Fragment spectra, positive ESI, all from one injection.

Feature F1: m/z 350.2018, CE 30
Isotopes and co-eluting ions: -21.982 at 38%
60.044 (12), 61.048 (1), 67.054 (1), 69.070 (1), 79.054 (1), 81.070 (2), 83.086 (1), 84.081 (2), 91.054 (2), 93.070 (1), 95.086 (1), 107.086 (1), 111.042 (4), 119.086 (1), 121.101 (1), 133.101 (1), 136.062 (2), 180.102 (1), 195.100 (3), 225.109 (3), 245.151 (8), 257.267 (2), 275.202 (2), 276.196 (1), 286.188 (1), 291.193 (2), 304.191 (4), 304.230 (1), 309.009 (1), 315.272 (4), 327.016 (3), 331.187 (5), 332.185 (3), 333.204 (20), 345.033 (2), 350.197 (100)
Low-mass fragments fit 136.062 C5H6N5+, 121.101 C9H13+, 119.086 C9H11+, 107.086 C8H11+, 95.086 C7H11+, 93.070 C7H9+, 91.054 C7H7+, 84.081 C5H10N+, 83.086 C6H11+, 81.070 C6H9+, 67.054 C5H7+, 60.044 C2H6NO+. Eluted at 219 s.

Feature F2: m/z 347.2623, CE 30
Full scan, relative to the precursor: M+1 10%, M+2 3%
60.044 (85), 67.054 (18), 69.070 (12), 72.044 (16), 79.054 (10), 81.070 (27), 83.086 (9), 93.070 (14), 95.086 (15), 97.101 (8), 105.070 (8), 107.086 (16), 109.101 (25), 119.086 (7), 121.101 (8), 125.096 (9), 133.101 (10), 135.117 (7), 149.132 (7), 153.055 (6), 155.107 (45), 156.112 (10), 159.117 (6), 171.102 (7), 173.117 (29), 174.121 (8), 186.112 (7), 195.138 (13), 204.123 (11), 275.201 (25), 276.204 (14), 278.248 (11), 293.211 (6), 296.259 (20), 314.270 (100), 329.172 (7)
The ion is C18H36NO5+. What was isolated is the M+1 isotope of that ion. Estimated probability 0.98. Eluted at 222 s.

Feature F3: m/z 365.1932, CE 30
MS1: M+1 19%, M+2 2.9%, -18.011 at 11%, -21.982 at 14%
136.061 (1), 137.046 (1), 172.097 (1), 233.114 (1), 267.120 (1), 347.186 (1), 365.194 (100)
The ion is C18H30NaO6+. This scan alone may not settle the call. Eluted at 210 s.

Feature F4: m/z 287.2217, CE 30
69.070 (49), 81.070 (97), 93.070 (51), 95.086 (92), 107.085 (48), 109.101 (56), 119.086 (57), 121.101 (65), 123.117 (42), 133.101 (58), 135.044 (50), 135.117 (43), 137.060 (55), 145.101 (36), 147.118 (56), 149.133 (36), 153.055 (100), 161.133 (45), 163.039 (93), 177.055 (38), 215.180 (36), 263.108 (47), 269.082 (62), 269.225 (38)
Ion C16H31O4+, likely [M+H]+ of C16H30O4; structure open. Estimated probability 0.76. The spectrum may be mixed. Eluted at 212 s.
Assigned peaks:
  69.070 C5H9+
  81.070 C6H9+
  93.070 C7H9+
  95.086 C7H11+
  107.085 C8H11+
  109.101 C8H13+
  119.086 C9H11+
  121.101 C9H13+
  123.117 C9H15+
  133.101 C10H13+
  135.117 C10H15+
  137.060 C8H9O2+
  145.101 C11H13+
  147.118 C11H15+
  149.133 C11H17+
  215.180 C16H23+ (H8O4 lost)

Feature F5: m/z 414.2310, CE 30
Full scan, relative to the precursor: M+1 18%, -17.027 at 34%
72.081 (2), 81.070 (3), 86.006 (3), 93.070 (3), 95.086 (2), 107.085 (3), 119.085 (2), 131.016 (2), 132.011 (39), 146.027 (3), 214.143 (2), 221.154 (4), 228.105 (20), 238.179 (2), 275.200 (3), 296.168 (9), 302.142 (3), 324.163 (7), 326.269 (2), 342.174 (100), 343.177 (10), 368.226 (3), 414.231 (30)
Ion C21H36NO5S+, likely [M+H]+ of C21H35NO5S; structure open. Estimated probability 0.71. Eluted at 220 s.
Assigned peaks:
  132.011 C4H6NO2S+
  221.154 C14H21O2+
  228.105 C11H18NO2S+
  296.168 C16H26NO2S+
  324.163 C17H26NO3S+ (C4H10O2 lost)
  342.174 C17H28NO4S+ (C4H8O lost)
  414.231 C21H36NO5S+ precursor

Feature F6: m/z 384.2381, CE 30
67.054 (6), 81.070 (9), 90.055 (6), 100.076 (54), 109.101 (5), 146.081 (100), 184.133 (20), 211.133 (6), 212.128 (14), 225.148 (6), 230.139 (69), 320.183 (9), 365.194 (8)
Tentative formulas, best first: C20H34NO6+ (score 0.90, explains 89%). Under C20H34NO6+: peaks explained: 230.139 C11H20NO4+, 225.148 C13H21O3+, 212.128 C11H18NO3+, 211.133 C12H19O3+, 184.133 C10H18NO2+, 109.101 C8H13+, 81.070 C6H9+, 67.054 C5H7+. The spectrum may be mixed. Eluted at 213 s.

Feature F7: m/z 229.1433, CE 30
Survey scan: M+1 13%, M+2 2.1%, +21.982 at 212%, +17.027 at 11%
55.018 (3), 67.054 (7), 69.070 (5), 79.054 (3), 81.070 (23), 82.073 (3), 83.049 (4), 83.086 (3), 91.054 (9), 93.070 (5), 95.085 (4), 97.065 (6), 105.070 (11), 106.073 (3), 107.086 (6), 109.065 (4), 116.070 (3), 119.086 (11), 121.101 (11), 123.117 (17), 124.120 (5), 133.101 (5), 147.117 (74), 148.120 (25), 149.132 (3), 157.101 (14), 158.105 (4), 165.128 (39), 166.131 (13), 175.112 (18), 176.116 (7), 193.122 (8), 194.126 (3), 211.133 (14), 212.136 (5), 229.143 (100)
Likely the lipid FA 12:2;O2 (C12H20O4, [M+H]+). Estimated probability 0.75. Eluted at 210 s.
Assigned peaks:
  55.018 C3H3O+
  67.054 C5H7+
  69.070 C5H9+
  81.070 C6H9+
  83.049 C5H7O+
  83.086 C6H11+
  91.054 C7H7+
  93.070 C7H9+
  95.085 C7H11+
  97.065 C6H9O+
  105.070 C8H9+
  107.086 C8H11+
  109.065 C7H9O+
  119.086 C9H11+
  121.101 C9H13+
  123.117 C9H15+
  133.101 C10H13+ (C2H8O4 lost)
  147.117 C11H15+ (CH6O4 lost)
  149.132 C11H17+ (CH4O4 lost)
  157.101 C12H13+ (H8O4 lost)
  165.128 C11H17O+ (CH2O2 + H2O lost)
  175.112 C12H15O+ (3 H2O lost)
  193.122 C12H17O2+ (2 H2O lost)
  211.133 C12H19O3+ (H2O lost)
  229.143 C12H21O4+ precursor

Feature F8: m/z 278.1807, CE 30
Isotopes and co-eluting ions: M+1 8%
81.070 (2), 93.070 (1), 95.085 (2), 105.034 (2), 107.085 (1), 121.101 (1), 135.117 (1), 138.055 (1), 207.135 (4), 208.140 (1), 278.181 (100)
Tentative composition C15H26NaO3+. What was isolated is the M+1 isotope of that ion. Estimated probability 0.72. Eluted at 217 s.

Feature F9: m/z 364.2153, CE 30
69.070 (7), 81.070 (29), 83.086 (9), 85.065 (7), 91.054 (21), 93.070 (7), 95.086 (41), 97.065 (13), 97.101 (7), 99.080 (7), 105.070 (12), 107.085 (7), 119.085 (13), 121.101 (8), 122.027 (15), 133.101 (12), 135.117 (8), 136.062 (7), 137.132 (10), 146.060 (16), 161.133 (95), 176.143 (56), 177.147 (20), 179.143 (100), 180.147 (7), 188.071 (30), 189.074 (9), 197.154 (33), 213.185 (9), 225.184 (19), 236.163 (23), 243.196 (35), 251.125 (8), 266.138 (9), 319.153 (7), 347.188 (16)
Tentative composition C17H34NO5S+. Estimated probability 0.70. The spectrum may be mixed. Eluted at 217 s.
Assigned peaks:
  69.070 C5H9+
  81.070 C6H9+
  83.086 C6H11+
  85.065 C5H9O+
  91.054 C7H7+
  93.070 C7H9+
  95.086 C7H11+
  97.065 C6H9O+
  97.101 C7H13+
  99.080 C6H11O+
  105.070 C8H9+
  107.085 C8H11+
  119.085 C9H11+
  121.101 C9H13+
  122.027 C3H8NO2S+
  133.101 C10H13+
  135.117 C10H15+
  137.132 C10H17+
  146.060 C9H8NO+
  161.133 C12H17+
  176.143 C12H18N+
  179.143 C12H19O+
  197.154 C12H21O2+
  213.185 C13H25O2+
  225.184 C14H25O2+
  243.196 C14H27O3+
  347.188 C17H31O5S+ (NH3 lost)

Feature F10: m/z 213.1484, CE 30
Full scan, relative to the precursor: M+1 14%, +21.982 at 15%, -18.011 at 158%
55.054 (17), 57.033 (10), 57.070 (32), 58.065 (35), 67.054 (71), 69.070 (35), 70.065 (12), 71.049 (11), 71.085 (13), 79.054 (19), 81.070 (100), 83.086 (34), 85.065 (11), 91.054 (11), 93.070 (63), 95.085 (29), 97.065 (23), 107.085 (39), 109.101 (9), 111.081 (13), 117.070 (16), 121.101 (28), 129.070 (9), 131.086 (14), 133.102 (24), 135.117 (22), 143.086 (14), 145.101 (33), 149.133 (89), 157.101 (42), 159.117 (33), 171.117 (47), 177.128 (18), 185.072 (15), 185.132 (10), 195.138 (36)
Neutral losses: H2O to 195.138, 2 H2O to 177.128, 3 H2O to 159.117, CH2O2 + H2O to 149.133. Low-mass fragments fit 149.133 C11H17+, 135.117 C10H15+, 121.101 C9H13+, 111.081 C7H11O+, 109.101 C8H13+, 107.085 C8H11+, 97.065 C6H9O+, 95.085 C7H11+, 93.070 C7H9+, 85.065 C5H9O+, 83.086 C6H11+, 81.070 C6H9+, 79.054 C6H7+, 71.085 C5H11+, 71.049 C4H7O+, 69.070 C5H9+, 67.054 C5H7+, 57.070 C4H9+, 57.033 C3H5O+, 55.054 C4H7+. Eluted at 223 s.

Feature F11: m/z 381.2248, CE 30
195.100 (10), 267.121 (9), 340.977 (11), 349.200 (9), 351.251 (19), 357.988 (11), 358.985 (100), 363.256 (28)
Tentative composition C19H34NaO6+. This ion alone may not settle the call. The spectrum may be mixed. Eluted at 219 s.

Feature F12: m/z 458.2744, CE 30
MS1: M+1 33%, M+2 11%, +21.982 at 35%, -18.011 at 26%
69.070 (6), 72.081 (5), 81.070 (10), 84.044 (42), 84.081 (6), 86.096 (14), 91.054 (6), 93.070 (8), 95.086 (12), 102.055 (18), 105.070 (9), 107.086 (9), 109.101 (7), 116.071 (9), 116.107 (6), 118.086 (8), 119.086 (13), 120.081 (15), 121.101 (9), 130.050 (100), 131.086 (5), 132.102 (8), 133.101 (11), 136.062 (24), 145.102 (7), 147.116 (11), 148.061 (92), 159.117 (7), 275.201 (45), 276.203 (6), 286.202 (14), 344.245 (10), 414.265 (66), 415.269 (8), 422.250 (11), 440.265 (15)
Tentative composition C23H40NO8+. Estimated probability 0.53. Eluted at 213 s.
Assigned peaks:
  69.070 C5H9+
  72.081 C4H10N+
  81.070 C6H9+
  84.044 C4H6NO+
  84.081 C5H10N+
  86.096 C5H12N+
  91.054 C7H7+
  93.070 C7H9+
  95.086 C7H11+
  102.055 C4H8NO2+
  105.070 C8H9+
  107.086 C8H11+
  109.101 C8H13+
  116.071 C5H10NO2+
  116.107 C6H14NO+
  118.086 C5H12NO2+
  119.086 C9H11+
  120.081 C8H10N+
  121.101 C9H13+
  130.050 C5H8NO3+
  131.086 C10H11+
  132.102 C6H14NO2+
  133.101 C10H13+
  145.102 C11H13+
  147.116 C11H15+
  148.061 C5H10NO4+
  159.117 C12H15+
  275.201 C18H27O2+
  286.202 C15H28NO4+
  440.265 C23H38NO7+ (H2O lost)

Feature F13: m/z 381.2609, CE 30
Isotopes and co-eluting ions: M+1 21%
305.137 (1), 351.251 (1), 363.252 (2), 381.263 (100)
Tentative composition C20H38NaO5+. Eluted at 214 s.

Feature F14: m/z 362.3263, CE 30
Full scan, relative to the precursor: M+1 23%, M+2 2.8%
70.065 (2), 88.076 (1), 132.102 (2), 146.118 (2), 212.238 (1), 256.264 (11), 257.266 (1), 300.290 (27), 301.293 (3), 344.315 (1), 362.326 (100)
Tentatively CCCCCCCCCCCCN(CCOCCO)CCOCCO or a related isomer (C20H43NO4, [M+H]+). Class: Organonitrogen compounds. Estimated probability 0.55. Eluted at 222 s.
Candidates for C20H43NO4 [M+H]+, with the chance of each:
  CCCCCCCCCCCCN(CCOCCO)CCOCCO (0.55)
  none of these (0.45)
Assigned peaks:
  70.065 C4H8N+
  88.076 C4H10NO+
  132.102 C6H14NO2+
  146.118 C7H16NO2+
  256.264 C16H34NO+
  300.290 C18H38NO2+ (C2H6O2 lost)
  362.326 C20H44NO4+ precursor

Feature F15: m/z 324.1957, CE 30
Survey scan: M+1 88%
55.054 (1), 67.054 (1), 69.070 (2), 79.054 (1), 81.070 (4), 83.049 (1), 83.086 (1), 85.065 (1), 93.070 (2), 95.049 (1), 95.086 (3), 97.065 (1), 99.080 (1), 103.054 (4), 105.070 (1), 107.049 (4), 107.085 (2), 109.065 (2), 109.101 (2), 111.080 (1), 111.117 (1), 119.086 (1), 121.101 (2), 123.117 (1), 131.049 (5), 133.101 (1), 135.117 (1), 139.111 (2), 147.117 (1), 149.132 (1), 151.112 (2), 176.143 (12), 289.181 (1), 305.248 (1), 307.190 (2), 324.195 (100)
Low-mass fragments fit 151.112 C10H15O+, 149.132 C11H17+, 147.117 C11H15+, 135.117 C10H15+, 133.101 C10H13+, 123.117 C9H15+, 121.101 C9H13+, 119.086 C9H11+, 111.117 C8H15+, 111.080 C7H11O+, 109.101 C8H13+, 109.065 C7H9O+, 107.085 C8H11+, 107.049 C7H7O+, 105.070 C8H9+, 103.054 C8H7+, 99.080 C6H11O+, 97.065 C6H9O+, 95.086 C7H11+, 95.049 C6H7O+, 93.070 C7H9+, 85.065 C5H9O+, 83.086 C6H11+, 83.049 C5H7O+, 81.070 C6H9+, 79.054 C6H7+, 69.070 C5H9+, 67.054 C5H7+, 55.054 C4H7+. Eluted at 221 s.

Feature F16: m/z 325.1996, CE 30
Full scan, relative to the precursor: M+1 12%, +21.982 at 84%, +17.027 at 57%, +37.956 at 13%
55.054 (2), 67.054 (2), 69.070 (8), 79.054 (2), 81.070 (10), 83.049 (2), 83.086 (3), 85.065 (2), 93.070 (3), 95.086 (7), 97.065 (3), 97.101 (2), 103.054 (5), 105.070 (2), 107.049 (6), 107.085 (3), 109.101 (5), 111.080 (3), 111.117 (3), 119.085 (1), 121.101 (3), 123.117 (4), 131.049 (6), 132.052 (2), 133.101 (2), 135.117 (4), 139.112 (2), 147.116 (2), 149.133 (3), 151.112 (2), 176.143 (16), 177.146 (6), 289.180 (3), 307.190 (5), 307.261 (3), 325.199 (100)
Neutral losses: H2O to 307.190. Low-mass fragments fit 151.112 C10H15O+, 149.133 C11H17+, 147.116 C11H15+, 139.112 C9H15O+, 135.117 C10H15+, 133.101 C10H13+, 123.117 C9H15+, 121.101 C9H13+, 119.085 C9H11+, 111.117 C8H15+, 111.080 C7H11O+, 109.101 C8H13+, 107.085 C8H11+, 107.049 C7H7O+, 105.070 C8H9+, 103.054 C8H7+, 97.101 C7H13+, 97.065 C6H9O+, 95.086 C7H11+, 93.070 C7H9+, 85.065 C5H9O+, 83.086 C6H11+, 83.049 C5H7O+, 81.070 C6H9+, 79.054 C6H7+, 69.070 C5H9+, 67.054 C5H7+, 55.054 C4H7+. Eluted at 219 s.

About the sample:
Source: Medicago sativa (alfalfa silage)
MS platform: Thermo Orbitrap Exploris 120
This injection: treatment: Lactiplantibacillus plantarum BX62 inoculation; material: alfalfa silage; method: positive mode; factor: BX62 inoculation; sample source: BX62 Silage
Study: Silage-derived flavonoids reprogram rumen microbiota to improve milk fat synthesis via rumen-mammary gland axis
